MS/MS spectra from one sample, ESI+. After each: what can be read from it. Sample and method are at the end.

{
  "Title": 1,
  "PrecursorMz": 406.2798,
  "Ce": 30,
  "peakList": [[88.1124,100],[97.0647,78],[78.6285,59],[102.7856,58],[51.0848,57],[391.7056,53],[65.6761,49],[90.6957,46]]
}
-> Tentative composition C20H40NO7+. Much of the strong signal is not assigned to this ion. The spectrum may be mixed. Observed at 996 s.

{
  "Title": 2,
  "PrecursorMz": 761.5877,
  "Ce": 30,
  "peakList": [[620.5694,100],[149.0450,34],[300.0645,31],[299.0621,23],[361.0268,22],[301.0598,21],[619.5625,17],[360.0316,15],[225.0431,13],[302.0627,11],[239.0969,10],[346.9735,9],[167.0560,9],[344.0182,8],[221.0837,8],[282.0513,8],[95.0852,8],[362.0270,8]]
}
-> Composition C42H83NO8P+; not identified further. The selected precursor is its M+1 isotope peak. The spectrum may be mixed. Observed at 998 s.

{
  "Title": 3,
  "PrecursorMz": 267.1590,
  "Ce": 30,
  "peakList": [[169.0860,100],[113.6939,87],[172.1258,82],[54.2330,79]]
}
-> Composition C15H23O4+; not identified further. A better scan would help confirm this. Observed at 997 s.

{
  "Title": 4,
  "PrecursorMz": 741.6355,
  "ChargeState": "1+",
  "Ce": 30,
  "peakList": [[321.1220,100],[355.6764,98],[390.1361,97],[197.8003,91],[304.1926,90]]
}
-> Tentative composition C43H85N2O7+. Another ion of the same compound would help confirm this. Observed at 997 s.

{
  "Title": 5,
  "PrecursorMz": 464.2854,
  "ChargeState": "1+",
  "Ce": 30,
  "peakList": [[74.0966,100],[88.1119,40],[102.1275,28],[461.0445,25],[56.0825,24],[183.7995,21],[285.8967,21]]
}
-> Tentative composition C22H42NO9+. Another ion of the same compound would help confirm this. Observed at 995 s.
Peak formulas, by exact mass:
  102.1275 C6H16N+
  88.1119 C5H14N+
  74.0966 C4H12N+

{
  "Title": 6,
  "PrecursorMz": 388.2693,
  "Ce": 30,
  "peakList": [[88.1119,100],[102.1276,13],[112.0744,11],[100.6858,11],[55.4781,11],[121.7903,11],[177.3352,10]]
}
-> Tentative composition C20H38NO6+. Another ion of the same compound would help confirm this. Observed at 998 s.
Peak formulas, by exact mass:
  102.1276 C6H16N+
  88.1119 C5H14N+

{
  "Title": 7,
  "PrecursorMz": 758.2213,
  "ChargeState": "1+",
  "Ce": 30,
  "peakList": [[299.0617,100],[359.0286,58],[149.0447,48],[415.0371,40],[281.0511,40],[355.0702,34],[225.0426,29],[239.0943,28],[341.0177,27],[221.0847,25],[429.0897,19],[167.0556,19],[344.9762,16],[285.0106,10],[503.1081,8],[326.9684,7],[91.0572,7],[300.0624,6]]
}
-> Fragments with one fitting formula: 167.0556 C6H7N4O2+. No confident formula. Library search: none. Observed at 997 s.

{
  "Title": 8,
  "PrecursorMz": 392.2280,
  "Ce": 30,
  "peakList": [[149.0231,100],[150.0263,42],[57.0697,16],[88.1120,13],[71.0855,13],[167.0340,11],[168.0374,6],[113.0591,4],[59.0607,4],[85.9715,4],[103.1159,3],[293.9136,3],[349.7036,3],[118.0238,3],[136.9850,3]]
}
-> Tentative composition C18H34NO8+. This spectrum alone may not be enough to confirm it. The spectrum may be mixed. Observed at 997 s.
Peak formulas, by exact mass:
  167.0340 C8H7O4+
  149.0231 C8H5O3+
  113.0591 C6H9O2+
  71.0855 C5H11+
  57.0697 C4H9+

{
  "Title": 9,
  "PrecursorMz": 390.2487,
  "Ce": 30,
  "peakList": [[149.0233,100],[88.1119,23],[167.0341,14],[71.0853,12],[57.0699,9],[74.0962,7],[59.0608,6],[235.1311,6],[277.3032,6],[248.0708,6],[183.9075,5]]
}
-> Fragments with one fitting formula: 88.1119 C5H14N+, 74.0962 C4H12N+, 71.0853 C5H11+, 59.0608 C2H7N2+, 57.0699 C4H9+. No confident formula. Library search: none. Observed at 997 s.

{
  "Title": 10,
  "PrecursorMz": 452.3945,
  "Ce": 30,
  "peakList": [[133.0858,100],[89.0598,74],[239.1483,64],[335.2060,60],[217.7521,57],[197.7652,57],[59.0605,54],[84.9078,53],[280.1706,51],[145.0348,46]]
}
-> Tentative composition C24H54NO6+. Much of the strong signal is not assigned to this ion. The spectrum may be mixed. Observed at 996 s.

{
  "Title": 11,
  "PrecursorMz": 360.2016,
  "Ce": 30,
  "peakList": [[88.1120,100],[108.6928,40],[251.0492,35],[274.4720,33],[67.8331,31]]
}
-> Tentative composition C17H30NO7+. Another ion of the same compound would help confirm this. Much of the strong signal is not assigned to this ion. The spectrum may be mixed. Observed at 996 s.

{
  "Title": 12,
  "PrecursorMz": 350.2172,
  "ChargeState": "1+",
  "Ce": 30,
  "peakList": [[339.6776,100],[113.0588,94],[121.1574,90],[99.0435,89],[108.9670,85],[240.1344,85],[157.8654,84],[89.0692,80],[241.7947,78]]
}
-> Tentative composition C16H32NO7+. A better scan would help confirm this. Much of the strong signal is not assigned to this ion. Observed at 997 s.

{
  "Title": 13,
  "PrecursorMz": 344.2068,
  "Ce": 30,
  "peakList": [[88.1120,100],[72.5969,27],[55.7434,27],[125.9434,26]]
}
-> Tentative composition C17H30NO6+. Another ion of the same compound would help confirm this. The spectrum may be mixed. Observed at 999 s.
Peak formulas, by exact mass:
  88.1120 C5H14N+

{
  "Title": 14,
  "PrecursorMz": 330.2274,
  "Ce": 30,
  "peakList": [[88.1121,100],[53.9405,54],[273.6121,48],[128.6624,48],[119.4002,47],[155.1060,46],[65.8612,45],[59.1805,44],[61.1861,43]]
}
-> Tentative composition C17H32NO5+. Much of the strong signal is not assigned to this ion. Observed at 997 s.

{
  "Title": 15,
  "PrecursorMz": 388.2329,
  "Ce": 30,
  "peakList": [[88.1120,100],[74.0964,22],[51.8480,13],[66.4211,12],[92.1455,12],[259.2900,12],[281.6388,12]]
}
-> Tentative composition C19H34NO7+. Another ion of the same compound would help confirm this. The spectrum may be mixed. Observed at 997 s.
Peak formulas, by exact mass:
  88.1120 C5H14N+
  74.0964 C4H12N+

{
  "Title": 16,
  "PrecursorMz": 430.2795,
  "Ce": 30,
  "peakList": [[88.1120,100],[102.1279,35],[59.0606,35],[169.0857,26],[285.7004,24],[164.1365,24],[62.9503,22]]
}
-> Fragments with one fitting formula: 169.0857 C9H13O3+, 102.1279 C6H16N+, 88.1120 C5H14N+, 59.0606 C2H7N2+. No confident formula. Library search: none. The spectrum may be mixed. Observed at 996 s.

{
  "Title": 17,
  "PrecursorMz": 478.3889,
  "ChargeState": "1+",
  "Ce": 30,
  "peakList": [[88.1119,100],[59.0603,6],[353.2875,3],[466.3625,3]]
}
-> Tentative composition C29H52NO4+. Observed at 998 s.
Peak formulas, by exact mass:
  88.1119 C5H14N+

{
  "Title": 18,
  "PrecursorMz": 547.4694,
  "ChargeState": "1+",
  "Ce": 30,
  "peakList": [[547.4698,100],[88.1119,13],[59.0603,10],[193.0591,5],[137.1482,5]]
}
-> Tentative composition C33H64NaO4+. Another ion of the same compound would help confirm this. Observed at 997 s.

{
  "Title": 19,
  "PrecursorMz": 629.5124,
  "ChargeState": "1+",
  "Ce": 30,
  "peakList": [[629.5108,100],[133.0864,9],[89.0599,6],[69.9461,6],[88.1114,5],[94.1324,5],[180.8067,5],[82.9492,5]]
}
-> Composition C38H70NaO5+; not identified further. Another ion of the same compound would help confirm this. Observed at 999 s.

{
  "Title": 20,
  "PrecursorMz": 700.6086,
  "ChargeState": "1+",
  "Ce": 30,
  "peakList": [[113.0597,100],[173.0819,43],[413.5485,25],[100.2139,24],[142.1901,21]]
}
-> Composition C41H82NO7+; not identified further. A better scan would help confirm this. Observed at 996 s.

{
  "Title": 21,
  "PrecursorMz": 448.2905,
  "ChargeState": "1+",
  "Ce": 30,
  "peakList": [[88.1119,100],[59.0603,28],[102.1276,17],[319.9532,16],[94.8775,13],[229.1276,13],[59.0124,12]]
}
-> Fragments with one fitting formula: 102.1276 C6H16N+, 88.1119 C5H14N+, 59.0603 C2H7N2+, 59.0124 C2H3O2+. No confident formula. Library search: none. Observed at 997 s.

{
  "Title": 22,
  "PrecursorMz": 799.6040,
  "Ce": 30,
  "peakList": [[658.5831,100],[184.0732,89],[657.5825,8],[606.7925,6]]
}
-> Composition C45H85NO8P+; not identified further. The selected precursor is its M+1 isotope peak. Observed at 996 s.

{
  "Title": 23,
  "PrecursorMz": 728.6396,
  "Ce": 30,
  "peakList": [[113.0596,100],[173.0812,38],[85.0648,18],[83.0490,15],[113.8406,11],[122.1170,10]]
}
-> C43H86NO7+; most likely C43H82O7 as [M+NH4]+. No structure assigned. Observed at 999 s.
Peak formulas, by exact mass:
  173.0812 C8H13O4+
  113.0596 C6H9O2+
  85.0648 C5H9O+
  83.0490 C5H7O+

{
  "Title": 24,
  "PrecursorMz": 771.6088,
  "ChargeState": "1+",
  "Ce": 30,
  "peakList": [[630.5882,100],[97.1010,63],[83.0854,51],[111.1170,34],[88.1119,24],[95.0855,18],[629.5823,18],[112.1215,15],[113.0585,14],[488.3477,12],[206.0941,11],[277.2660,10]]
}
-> Tentative composition C44H85NO7P+. The selected precursor is its M+1 isotope peak. Observed at 995 s.

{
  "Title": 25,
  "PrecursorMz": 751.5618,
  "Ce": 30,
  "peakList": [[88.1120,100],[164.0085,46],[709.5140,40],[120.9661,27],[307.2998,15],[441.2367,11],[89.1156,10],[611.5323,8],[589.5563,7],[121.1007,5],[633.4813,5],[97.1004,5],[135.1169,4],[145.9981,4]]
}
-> Tentative composition C44H80O7P+. Another ion of the same compound would help confirm this. Much of the strong signal is not assigned to this ion. Observed at 997 s.

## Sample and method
Organism or sample type: Caenorhabditis elegans
Instrument: Thermo Orbitrap ID-X Tribrid
Study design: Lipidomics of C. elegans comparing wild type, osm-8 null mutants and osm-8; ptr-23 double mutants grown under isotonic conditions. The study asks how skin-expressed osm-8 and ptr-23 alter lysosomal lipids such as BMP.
Sample metadata: medium: NGM plates with OP50, 51 mM NaCl; time: day 1 adult; method: positive mode lipidomics, C18; material: whole worms (day 1 adults); genotype: osm-8(dr170) mutant
Data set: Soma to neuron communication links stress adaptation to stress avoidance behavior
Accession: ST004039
